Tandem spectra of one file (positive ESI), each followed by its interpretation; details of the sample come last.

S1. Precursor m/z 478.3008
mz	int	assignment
81.0701	4.2	C6H9+
83.0493	2.1
97.0649	4.1	C6H9O+
99.0441	4.1	C5H7O2+
101.0598	6.3	C5H9O2+
107.0856	3.4
109.1013	14.5	C8H13+
111.0441	10.7	C6H7O2+
125.0962	2.1
129.0547	9.5
147.0653	6.3	C6H11O4+
153.0911	100.0	C9H13O2+
155.0704	5.4	C8H11O3+
201.1121	5.7	C10H17O4+
371.2068	8.9
433.2073	7.3
443.2678	7.0
Result: Ion formula probably C23H44NO9+. RT = 454 s

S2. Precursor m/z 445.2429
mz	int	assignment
83.0493	9.7	C5H7O+
101.0597	12.6	C5H9O2+
109.1012	2.1
111.0441	30.2	C6H7O2+
127.0754	3.3
129.0547	18.1
147.0653	7.2	C6H11O4+
153.0911	5.8	C9H13O2+
154.0946	3.1
155.0704	51.3	C8H11O3+
173.0810	100.0	C8H13O4+
183.1021	4.9	C10H15O3+
201.1119	3.1
227.1276	7.6	C12H19O4+
236.0809	3.5
245.1383	4.4	C12H21O5+
373.1859	26.5	C18H29O8+
Result: Ion formula probably C22H37O9+. Another ion of the same compound would help confirm this. RT = 453 s

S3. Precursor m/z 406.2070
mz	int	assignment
83.0492	6.0	C5H7O+
83.0856	2.2
101.0597	2.7
111.0441	13.6	C6H7O2+
127.0754	3.7
129.0546	4.1
155.0703	100.0	C8H11O3+
173.0809	34.0	C8H13O4+
199.0964	2.7
217.1072	20.0	C10H17O5+
261.1334	4.8	C12H21O6+
278.2197	4.1
345.1545	7.7	C16H25O8+
389.1808	96.0	C18H29O9+
Result: [M+NH4]+ of C18H28O9; best candidate, uncertain: 1,4,7,14,17-pentaoxacyclotricosane-8,13,18,23-tetrone, O=C1CCCCC(=O)OCCOC(=O)CCCCC(=O)OCCOCCO1. Class: Carboxylic acids and derivatives. RT = 456 s.
Chance of each structure for C18H28O9 [M+NH4]+: 1,4,7,14,17-pentaoxacyclotricosane-8,13,18,23-tetrone, O=C1CCCCC(=O)OCCOC(=O)CCCCC(=O)OCCOCCO1 (0.64); something else (0.36)

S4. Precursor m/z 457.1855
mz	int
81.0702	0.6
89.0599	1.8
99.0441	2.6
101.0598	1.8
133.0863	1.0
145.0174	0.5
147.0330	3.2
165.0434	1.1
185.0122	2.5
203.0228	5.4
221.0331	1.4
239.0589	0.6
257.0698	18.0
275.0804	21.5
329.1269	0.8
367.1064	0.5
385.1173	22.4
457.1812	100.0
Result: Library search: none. No formula scored well. By mass alone: 101.0598 C5H9O2+, 99.0441 C5H7O2+, 89.0599 C4H9O2+. RT = 450 s

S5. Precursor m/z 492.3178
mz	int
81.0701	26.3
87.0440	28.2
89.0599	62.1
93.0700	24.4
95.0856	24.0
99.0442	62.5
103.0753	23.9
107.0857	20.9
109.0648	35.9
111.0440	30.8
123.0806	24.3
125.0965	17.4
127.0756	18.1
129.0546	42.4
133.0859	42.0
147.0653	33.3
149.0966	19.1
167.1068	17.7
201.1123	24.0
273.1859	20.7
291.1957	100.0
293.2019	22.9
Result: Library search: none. No formula scored well. By mass alone: 167.1068 C10H15O2+, 149.0966 C10H13O+, 147.0653 C6H11O4+, 133.0859 C6H13O3+, 127.0756 C7H11O2+, 125.0965 C8H13O+, 123.0806 C8H11O+, 111.0440 C6H7O2+, 109.0648 C7H9O+, 107.0857 C8H11+, 103.0753 C5H11O2+, 99.0442 C5H7O2+, 95.0856 C7H11+, 93.0700 C7H9+, 89.0599 C4H9O2+, 87.0440 C4H7O2+, 81.0701 C6H9+. RT = 451 s

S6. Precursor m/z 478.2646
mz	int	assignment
81.0701	8.0	C6H9+
83.0493	9.0	C5H7O+
89.0599	9.7	C4H9O2+
97.0651	15.5	C6H9O+
99.0442	22.4	C5H7O2+
101.0599	20.4	C5H9O2+
107.0858	6.8	C8H11+
109.1013	13.8	C8H13+
111.0442	37.4	C6H7O2+
125.0964	5.3	C8H13O+
129.0547	42.5
147.0654	33.0	C6H11O4+
153.0912	100.0	C9H13O2+
155.0704	55.1	C8H11O3+
171.1019	6.9	C9H15O3+
173.0814	13.1	C8H13O4+
201.1117	16.9	C10H17O4+
217.1081	9.8	C10H17O5+
371.2094	7.6
389.1809	6.9	C18H29O9+
433.2072	88.6	C20H33O10+
478.2650	38.9	C22H40NO10+ precursor
Result: C22H40NO10+; most likely C22H36O10 as [M+NH4]+. No structure assigned. This scan alone may not settle the call. RT = 456 s

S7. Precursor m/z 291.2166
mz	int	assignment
81.0701	6.4	C6H9+
83.0493	8.6	C5H7O+
97.0648	3.4
99.0806	6.7	C6H11O+
101.0598	58.3	C5H9O2+
109.0648	2.9
111.0441	71.1	C6H7O2+
115.0754	10.5	C6H11O2+
117.0912	2.7
129.0547	100.0
147.0653	99.0	C6H11O4+
157.1224	14.3	C9H17O2+
201.1121	7.4
273.1848	3.9
Result: C15H31O5+; most likely C15H30O5 as [M+H]+. No structure assigned. This scan alone may not settle the call. RT = 454 s

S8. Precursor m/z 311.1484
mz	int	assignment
83.0493	9.9	C5H7O+
101.0598	26.1	C5H9O2+
111.0441	100.0	C6H7O2+
129.0546	51.3
147.0653	20.2	C6H11O4+
147.0802	4.3	C10H11O+
149.0962	3.3
175.0754	9.7	C11H11O2+
183.1017	18.3	C10H15O3+
193.0860	2.9
201.1122	26.7	C10H17O4+
221.0810	7.1	C12H13O4+
Result: Ion formula probably C16H23O6+. This scan alone may not settle the call. RT = 447 s

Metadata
Source given for the study: environmental samples
Acquired on: Q Exactive
Study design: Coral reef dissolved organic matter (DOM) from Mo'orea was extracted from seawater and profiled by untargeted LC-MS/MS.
Material: seawater DOM (PPL extract)
Setting: coral reef, Mo'orea
Method: Q Exactive LC-MS/MS, PPL extract
Title: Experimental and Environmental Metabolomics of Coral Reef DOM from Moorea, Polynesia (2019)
